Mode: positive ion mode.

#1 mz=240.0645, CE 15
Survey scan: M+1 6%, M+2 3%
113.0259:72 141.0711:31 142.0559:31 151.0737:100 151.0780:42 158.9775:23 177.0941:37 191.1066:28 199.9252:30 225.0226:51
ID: Low-mass fragments fit 141.0711 C11H9+. No confident formula. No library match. Eluted at 5.2 min.

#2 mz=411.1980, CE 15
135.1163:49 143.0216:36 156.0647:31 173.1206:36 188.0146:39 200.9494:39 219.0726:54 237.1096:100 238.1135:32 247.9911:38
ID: No confident formula. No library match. The spectrum may be mixed. Eluted at 4.7 min.

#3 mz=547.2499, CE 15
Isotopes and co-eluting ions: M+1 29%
195.0701:75 207.0691:36 331.1198:100[C18H19O6+] 332.1230:17 371.2169:19[C21H32NaO4+] 373.2336:39[C21H34NaO4+] 375.1765:66[C19H28NaO6+] 375.2130:24[C20H32NaO5+] 507.1491:40 507.1595:31
ID: Ion formula probably C27H40NaO10+. Another ion of the same compound would help confirm this. Eluted at 6.5 min.

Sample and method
Mass spectrometer: Waters SYNAPT G2-S
